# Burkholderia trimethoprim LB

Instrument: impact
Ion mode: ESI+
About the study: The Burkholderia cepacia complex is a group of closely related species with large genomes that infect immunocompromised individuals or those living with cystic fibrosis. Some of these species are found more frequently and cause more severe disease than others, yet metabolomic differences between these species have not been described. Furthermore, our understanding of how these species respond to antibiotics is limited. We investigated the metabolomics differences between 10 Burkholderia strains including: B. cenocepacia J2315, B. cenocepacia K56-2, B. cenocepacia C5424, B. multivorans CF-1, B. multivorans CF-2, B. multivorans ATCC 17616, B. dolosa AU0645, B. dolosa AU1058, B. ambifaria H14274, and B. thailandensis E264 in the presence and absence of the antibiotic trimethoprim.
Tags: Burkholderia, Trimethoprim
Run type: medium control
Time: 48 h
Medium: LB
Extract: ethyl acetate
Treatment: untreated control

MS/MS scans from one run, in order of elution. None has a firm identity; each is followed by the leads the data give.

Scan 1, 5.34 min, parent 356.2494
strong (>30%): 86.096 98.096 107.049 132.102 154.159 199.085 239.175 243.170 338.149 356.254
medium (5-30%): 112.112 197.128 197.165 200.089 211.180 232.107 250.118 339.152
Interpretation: Small ions: 154.159 C10H20N+, 112.112 C7H14N+, 98.096 C6H12N+, 86.096 C5H12N+. No confident formula. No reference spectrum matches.

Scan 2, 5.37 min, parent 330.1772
strong (>30%): 199.107 [C9H15N2O3+]
medium (5-30%): 86.096 [C5H12N+] 132.081 [C9H10N+] 158.083 171.090 [C11H11N2+] 171.111 [C8H15N2O2+] 200.111 217.096 [C12H13N2O2+] 303.101 330.181 [C18H24N3O3+ precursor]
weak (<5%): 87.100 130.065 [C9H8N+] 144.080 218.099 227.154 285.091 321.111
Interpretation: Ion formula probably C18H24N3O3+.

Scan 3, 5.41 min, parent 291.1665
strong (>30%): 132.080 [C9H10N+] 178.085 [C10H12NO2+]
medium (5-30%): 86.096 [C5H12N+] 105.069 [C8H9+] 179.088 291.169 [C16H23N2O3+ precursor]
weak (<5%): 130.065 133.083 192.101 [C11H14NO2+ (C5H9NO lost)]
Interpretation: C16H23N2O3+; most likely C16H22N2O3 as [M+H]+. No structure assigned.

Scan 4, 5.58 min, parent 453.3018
strong (>30%): 70.065 [C4H8N+] 98.097 [C6H12N+] 154.158 [C10H20N+] 195.148 [C11H19N2O+] 211.180 [C12H23N2O+] 215.139 [C10H19N2O3+] 227.175 [C12H23N2O2+] 453.307 [C23H41N4O5+ precursor]
medium (5-30%): 86.096 [C5H12N+] 155.162 182.154 [C11H20NO+] 196.152 199.179 [C11H23N2O+] 216.143 228.178 239.173 [C13H23N2O2+] 340.222 [C17H30N3O4+] 341.225
Interpretation: Ion formula probably C23H41N4O5+.

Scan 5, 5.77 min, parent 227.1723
strong (>30%): 86.096 [C5H12N+] 227.175 [C12H23N2O2+ precursor]
medium (5-30%): 72.044 [C3H6NO+] 114.091 [C6H12NO+] 154.158 [C10H20N+ (C2H3NO2 lost)] 182.153 [C11H20NO+ (CH3NO lost)] 199.179 [C11H23N2O+ (CO lost)]
weak (<5%): 69.070 87.099 98.097 [C6H12N+] 111.005 112.112 155.060 155.162 182.089 183.055 200.184 211.049
Interpretation: Composition C12H23N2O2+; not identified further.
Structure candidates, most likely first: Leucylleucine, CC(C)CC(N)C(=O)NC(CC(C)C)C(=O)O as [M+H-H2O]+: 0.26 | Cyclo(L-leucyl-leucyl), CC(C)CC1NC(=O)C(CC(C)C)NC1=O as [M+H]+: 0.06 | Cyclo-(Leu-Ile), CCC(C)C1N=C(O)C(CC(C)C)N=C1O as [M+H]+: 0.06 | something else: 0.62

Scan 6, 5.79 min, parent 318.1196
strong (>30%): 318.123 [C19H16N3O2+ precursor]
medium (5-30%): 171.091 [C11H11N2+] 182.083
weak (<5%): 70.065 [C4H8N+] 116.070 120.081 [C8H10N+] 130.065 [C9H8N+] 136.076 [C8H10NO+] 144.080 [C10H10N+] 154.063 [C11H8N+] 156.068 172.094 181.076 [C12H9N2+] 183.085 233.105 [C16H13N2+ (C3H3NO2 lost)] 272.118 [C18H14N3+ (CH2O2 lost)] 273.125 274.133 [C18H16N3+ (CO2 lost)]
Interpretation: Ion formula probably C19H16N3O2+.

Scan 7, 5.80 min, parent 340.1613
strong (>30%): 234.123 [C12H16N3O2+] 340.165 [C19H22N3O3+ precursor]
medium (5-30%): 107.049 [C7H7O+] 149.107 [C9H13N2+] 177.102 [C10H13N2O+] 233.116 235.126 243.112 [C14H15N2O2+ (C5H7NO lost)]
weak (<5%): 136.063 137.071 [C7H9N2O+] 138.077 147.044 [C9H7O2+] 168.052 178.105 205.120 206.128 [C11H16N3O+] 219.098 225.083
Interpretation: Ion formula probably C19H22N3O3+.

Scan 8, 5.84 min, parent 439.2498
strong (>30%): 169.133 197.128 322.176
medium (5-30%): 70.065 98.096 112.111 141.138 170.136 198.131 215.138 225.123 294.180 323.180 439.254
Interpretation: Small ions: 141.138 C8H17N2+, 112.111 C7H14N+, 98.096 C6H12N+, 70.065 C4H8N+. No confident formula. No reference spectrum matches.

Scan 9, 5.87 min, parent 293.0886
strong (>30%): 129.057 293.092 [C17H13N2O3+ precursor]
medium (5-30%): 105.057 128.049 [C9H6N+] 130.063 133.052 146.060 [C9H8NO+] 156.043 [C10H6NO+] 161.047 248.105
Interpretation: Tentatively N-(1,3-benzodioxol-5-yl)quinoline-4-carboxamide, O=C(Nc1ccc2c(c1)OCO2)c1ccnc2ccccc12 or a related isomer (C17H12N2O3, [M+H]+).
Structure candidates for C17H12N2O3 [M+H]+, most likely first: N-(1,3-benzodioxol-5-yl)quinoline-4-carboxamide, O=C(Nc1ccc2c(c1)OCO2)c1ccnc2ccccc12: 0.38 | something else: 0.62

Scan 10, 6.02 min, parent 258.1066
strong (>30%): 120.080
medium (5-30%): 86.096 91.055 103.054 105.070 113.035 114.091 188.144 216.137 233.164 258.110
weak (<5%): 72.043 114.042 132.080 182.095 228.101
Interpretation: Small ions: 120.080 C8H10N+, 105.070 C8H9+, 91.055 C7H7+, 86.096 C5H12N+. No confident formula. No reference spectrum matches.

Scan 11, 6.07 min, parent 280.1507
strong (>30%): 136.075 [C8H10NO+] 165.054 [C9H9O3+] 182.081 [C9H12NO3+ (C6H10O lost)]
medium (5-30%): 91.054 [C7H7+] 119.049 [C8H7O+] 123.044 [C7H7O2+] 137.078 147.044 [C9H7O2+] 183.084 234.149 [C14H20NO2+ (CH2O2 lost)]
weak (<5%): 95.049 99.081 [C6H11O+] 166.058 280.153 [C15H22NO4+ precursor]
Interpretation: Ion formula probably C15H22NO4+.

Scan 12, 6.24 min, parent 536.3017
strong (>30%): 229.155 [C11H21N2O3+] 326.207 [C16H28N3O4+]
medium (5-30%): 70.065 [C4H8N+] 230.158 308.162 [C15H22N3O4+] 327.211
weak (<5%): 86.097 [C5H12N+] 126.054
Interpretation: Ion formula probably C26H42N5O7+.

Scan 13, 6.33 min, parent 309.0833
strong (>30%): 263.081 [C16H11N2O2+ (CH2O2 lost)] 309.086 [C17H13N2O4+ precursor]
medium (5-30%): 180.081 [C13H10N+] 205.075 [C14H9N2+] 206.083 207.090 [C14H11N2+] 234.078 235.087 [C15H11N2O+ (C2H2O3 lost)] 264.084 281.091 [C16H13N2O3+ (CO lost)] 291.075 [C17H11N2O3+ (H2O lost)]
weak (<5%): 177.102 217.076 [C15H9N2+ (C2H4O4 lost)] 221.069 232.062 233.070 265.088 292.081
Interpretation: Likely Flazin, O=C(O)c1cc2c([nH]c3ccccc32)c(-c2ccc(CO)o2)n1 (C17H12N2O4, [M+H]+). Class: Harmala alkaloids.
Structure candidates for C17H12N2O4 [M+H]+, most likely first: Flazin, O=C(O)c1cc2c([nH]c3ccccc32)c(-c2ccc(CO)o2)n1: 0.81 | something else: 0.19

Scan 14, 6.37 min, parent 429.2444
strong (>30%): 158.084 171.091 [C11H11N2+] 227.154 [C15H19N2+] 298.176 [C14H24N3O4+] 429.249 [C23H33N4O4+ precursor]
medium (5-30%): 86.096 [C5H12N+] 130.065 [C9H8N+] 132.080 [C9H10N+] 132.101 [C6H14NO2+] 144.080 [C10H10N+] 157.078 159.090 210.128 [C15H16N+] 215.140 [C10H19N2O3+] 228.157 299.178 312.170 [C18H22N3O2+] 316.164 [C17H22N3O3+]
Interpretation: C23H33N4O4+; most likely C23H32N4O4 as [M+H]+. No structure assigned.

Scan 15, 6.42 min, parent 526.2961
strong (>30%): 70.065 [C4H8N+] 158.083 171.091 [C11H11N2+] 181.097 [C9H13N2O2+] 215.139 [C10H19N2O3+] 227.154 [C15H19N2+] 526.301 [C28H40N5O5+ precursor]
medium (5-30%): 86.096 [C5H12N+] 130.065 [C9H8N+] 144.080 [C10H10N+] 172.094 199.086 [C12H11N2O+] 228.157 267.149 [C17H19N2O+] 268.145 [C16H18N3O+] 284.175 [C17H22N3O+] 312.170 [C18H22N3O2+] 395.228 [C19H31N4O5+]
Interpretation: Ion formula probably C28H40N5O5+.
Structure candidates for C28H39N5O5 [M+H]+, most likely first: CC(C)CC1NC(C(=O)NCC(=O)N2CCCC2C(=O)NC(C(=O)O)C(C)C)Cc2c[nH]c3cccc1c23 (in silico): 0.11 | something else: 0.89

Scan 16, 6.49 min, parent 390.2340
strong (>30%): 120.080 [C8H10N+] 132.080 [C9H10N+] 188.143 [C13H18N+] 277.155 [C15H21N2O3+] 390.239 [C21H32N3O4+ precursor]
medium (5-30%): 86.096 [C5H12N+] 105.070 [C8H9+] 130.064 [C9H8N+] 131.073 133.084 189.146 231.149 [C14H19N2O+] 245.165 [C15H21N2O+] 273.158 [C16H21N2O2+]
weak (<5%): 72.080 [C4H10N+] 117.069 [C9H9+] 121.083 278.157
Interpretation: Ion formula probably C21H32N3O4+.

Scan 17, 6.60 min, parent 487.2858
strong (>30%): 70.065 [C4H8N+] 132.080 [C9H10N+] 188.143 [C13H18N+] 215.138 [C10H19N2O3+] 229.133 [C14H17N2O+] 245.164 [C15H21N2O+] 487.291 [C26H39N4O5+ precursor]
medium (5-30%): 105.070 [C8H9+] 127.086 [C6H11N2O+] 133.084 189.146 216.141 217.170 [C14H21N2+] 230.136 246.168 257.128 [C15H17N2O2+] 273.159 [C16H21N2O2+] 374.207 [C20H28N3O4+]
Interpretation: C26H39N4O5+; most likely C26H38N4O5 as [M+H]+. No structure assigned.

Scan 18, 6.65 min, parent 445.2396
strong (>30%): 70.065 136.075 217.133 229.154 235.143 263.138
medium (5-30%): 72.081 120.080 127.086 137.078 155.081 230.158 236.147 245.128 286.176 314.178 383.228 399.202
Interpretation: Small ions: 72.081 C4H10N+, 70.065 C4H8N+. No confident formula. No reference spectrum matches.

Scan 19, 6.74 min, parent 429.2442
strong (>30%): 86.096 [C5H12N+] 144.081 [C10H10N+] 158.083 171.091 [C11H11N2+] 227.153 [C15H19N2+] 298.175 [C14H24N3O4+] 429.249 [C23H33N4O4+ precursor]
medium (5-30%): 130.064 [C9H8N+] 132.080 [C9H10N+] 157.075 [C10H9N2+] 159.089 198.117 199.087 [C12H11N2O+] 210.127 [C15H16N+] 228.157 299.179 312.170 [C18H22N3O2+] 316.165 [C17H22N3O3+]
Interpretation: C23H33N4O4+; most likely C23H32N4O4 as [M+H]+. No structure assigned.

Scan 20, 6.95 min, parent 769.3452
strong (>30%): 769.352
medium (5-30%): 70.065 [C4H8N+] 233.128 261.123 672.299
weak (<5%): 116.071 [C5H10NO2+] 234.130 279.133 301.114 376.187 398.169 509.236 626.295 632.308 673.303 747.371 766.347 766.847
Interpretation: C39H50N6NaO9+; most likely C39H50N6O9 as [M+Na]+. No structure assigned.

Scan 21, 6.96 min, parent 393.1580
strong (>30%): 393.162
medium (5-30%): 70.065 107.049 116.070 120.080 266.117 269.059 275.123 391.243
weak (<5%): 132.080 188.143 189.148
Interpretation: Small ions: 116.070 C5H10NO2+, 70.065 C4H8N+. Formula candidates: C18H25N4O4S+ 0.17. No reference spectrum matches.

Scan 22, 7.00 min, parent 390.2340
strong (>30%): 120.080 [C8H10N+] 132.080 [C9H10N+] 188.143 [C13H18N+] 277.154 [C15H21N2O3+] 390.238 [C21H32N3O4+ precursor]
medium (5-30%): 105.070 [C8H9+] 117.068 [C9H9+] 130.064 [C9H8N+] 131.072 133.084 189.146 231.148 [C14H19N2O+] 245.165 [C15H21N2O+] 273.159 [C16H21N2O2+] 278.156
weak (<5%): 72.081 [C4H10N+] 86.096 [C5H12N+] 143.085 [C11H11+]
Interpretation: Ion formula probably C21H32N3O4+.

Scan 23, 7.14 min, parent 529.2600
strong (>30%): 227.117 [C14H15N2O+] 255.112 [C15H15N2O2+] 283.107 [C16H15N2O3+]
medium (5-30%): 70.065 [C4H8N+] 130.064 [C9H8N+] 228.121 229.154 [C11H21N2O3+] 256.116 284.111 380.161 511.255 [C27H35N4O6+ (H2O lost)]
weak (<5%): 131.068 158.059 230.157 381.164 465.250 493.245 512.257
Interpretation: Ion formula probably C27H37N4O7+. This ion alone may not settle the call.

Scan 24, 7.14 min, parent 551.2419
strong (>30%): 551.247 [C27H36N4NaO7+ precursor]
medium (5-30%): 251.137 255.112 295.105 305.089 323.099 341.110 420.154 438.163 439.170 533.236 [C27H34N4NaO6+ (H2O lost)]
weak (<5%): 138.052 227.117 277.094 283.107 364.202 421.156 505.244 [C26H34N4NaO5+ (CH2O2 lost)]
Interpretation: C27H36N4NaO7+; most likely C27H36N4O7 as [M+Na]+. No structure assigned.

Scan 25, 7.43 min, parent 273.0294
strong (>30%): 144.044 [C9H6NO+]
medium (5-30%): 111.985 [C4H2NOS+] 116.049 [C8H6N+] 129.996 [C4H4NO2S+] 145.047 273.033 [C13H9N2O3S+ precursor]
Interpretation: C13H9N2O3S+; most likely C13H8N2O3S as [M+H]+. No structure assigned.
Structure candidates for C13H8N2O3S [M+H]+, most likely first: Indolokine A5, O=C(O)c1csc(C(=O)c2c[nH]c3ccccc23)n1: 0.14 | 1H-indole-3-carbonyl 1,3-thiazole-4-carboxylate, O=C(OC(=O)c1c[nH]c2ccccc12)c1cscn1: 0.07 | something else: 0.79
